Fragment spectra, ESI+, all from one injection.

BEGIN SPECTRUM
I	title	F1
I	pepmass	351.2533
259.2060=100% [C18H27O+ (loss of C3H8O3)] 351.2535=89% [precursor] 93.0705=69% [C7H9+] 105.0704=60% [C8H9+] 119.0859=54% [C9H11+] 79.0550=54% [C6H7+] 91.0549=54% [C7H7+] 81.0706=50% [C6H9+] 147.1171=49% [C11H15+] 107.0861=49% [C8H11+]
67.0551=48% [C5H7+] 133.1013=42% [C10H13+] 121.1015=35% [C9H13+] 95.0862=35% [C7H11+]
END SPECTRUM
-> Tentatively the lipid MG 18:4 (C21H34O4, [M+H]+). Confidence 0.69. CE 27.5.

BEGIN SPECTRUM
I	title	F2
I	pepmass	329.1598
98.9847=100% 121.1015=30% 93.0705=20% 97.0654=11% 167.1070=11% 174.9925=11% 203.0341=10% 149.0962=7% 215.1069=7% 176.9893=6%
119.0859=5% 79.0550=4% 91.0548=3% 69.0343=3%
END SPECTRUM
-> Ion formula probably C16H25O7+. Some main peaks are unassigned, so the spectrum may be mixed. CE 27.5.

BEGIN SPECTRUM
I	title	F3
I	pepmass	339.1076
147.0442=100% [C9H7O2+ (loss of C7H12O6)] 119.0495=24% [C8H7O+] 91.0549=9% [C7H7+]
END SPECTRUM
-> [M+H]+ of C16H18O8; best candidate, uncertain: O=C(C=Cc1ccc(O)cc1)OC1CC(O)(C(=O)O)CC(O)C1O. Confidence 0.51. CE 27.5.
Chance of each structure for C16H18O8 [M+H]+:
- O=C(C=Cc1ccc(O)cc1)OC1CC(O)(C(=O)O)CC(O)C1O, p=51%
- 4-P-Coumaroylquinic acid, O=C(C=Cc1ccc(O)cc1)OC1C(O)CC(O)(C(=O)O)CC1O, p=12%
- something else, p=37%

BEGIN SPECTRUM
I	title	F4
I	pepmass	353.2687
261.2216=100% [C18H29O+ (loss of C3H8O3)] 81.0706=80% [C6H9+] 67.0551=79% [C5H7+] 95.0861=60% [C7H11+] 93.0705=56% [C7H9+] 79.0550=47% [C6H7+] 107.0860=36% [C8H11+] 109.1017=32% [C8H13+] 353.2687=32% [precursor] 121.1015=29% [C9H13+]
243.2113=25% [C18H27+ (loss of C3H10O4)] 131.0858=22% [C10H11+] 135.1170=21% [C10H15+] 91.0549=19% [C7H7+]
END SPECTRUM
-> Tentatively the lipid MG 18:3 (C21H36O4, [M+H]+). Confidence 0.57. CE 27.5.

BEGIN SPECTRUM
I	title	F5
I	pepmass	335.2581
335.2581=100% [precursor] 67.0551=72% [C5H7+] 81.0706=63% [C6H9+] 95.0861=51% [C7H11+] 93.0705=39% [C7H9+] 79.0550=34% [C6H7+] 109.1017=22% [C8H13+] 107.0860=18% [C8H11+] 91.0549=16% [C7H7+] 57.0344=16% [C3H5O+]
69.0708=15% [C5H9+] 55.0552=14% [C4H7+] 121.1015=13% [C9H13+] 105.0704=10% [C8H9+]
END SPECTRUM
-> Tentatively the lipid MG 18:3 (C21H36O4, [M+H-H2O]+). Confidence 0.60. CE 27.5.

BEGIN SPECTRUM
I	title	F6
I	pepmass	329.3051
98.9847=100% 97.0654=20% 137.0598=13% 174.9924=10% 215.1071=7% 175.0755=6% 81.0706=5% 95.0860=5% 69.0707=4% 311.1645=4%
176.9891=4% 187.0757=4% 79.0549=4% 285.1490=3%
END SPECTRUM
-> C20H41O3+; most likely C20H40O3 as [M+H]+. No structure assigned. Some main peaks are unassigned, so the spectrum may be mixed. CE 27.5.

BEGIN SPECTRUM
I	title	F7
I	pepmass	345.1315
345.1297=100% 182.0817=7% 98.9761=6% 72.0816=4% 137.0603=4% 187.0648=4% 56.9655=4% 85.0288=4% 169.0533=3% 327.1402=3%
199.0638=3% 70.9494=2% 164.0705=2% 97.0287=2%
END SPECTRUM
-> By mass alone: 137.0603 C8H9O2+, 97.0287 C5H5O2+, 85.0288 C4H5O2+. CE 27.5.

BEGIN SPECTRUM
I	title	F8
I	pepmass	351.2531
259.2058=100% [C18H27O+ (loss of C3H8O3)] 351.2532=96% [precursor] 93.0705=96% [C7H9+] 79.0549=68% [C6H7+] 107.0860=60% [C8H11+] 105.0704=60% [C8H9+] 81.0706=59% [C6H9+] 67.0551=54% [C5H7+] 119.0859=51% [C9H11+] 91.0548=50% [C7H7+]
133.1013=49% [C10H13+] 147.1170=48% [C11H15+] 135.1170=48% [C10H15+] 95.0861=45% [C7H11+]
END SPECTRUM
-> C21H35O4+; most likely C21H34O4 as [M+H]+. No structure assigned. Confidence 0.93. CE 27.5.

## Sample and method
Species named by the depositors: Forsythia viridissima
Instrument: Q Exactive
Study: Reference metabolome of Forsythia viridissima, several tissues, redundant spectra removed
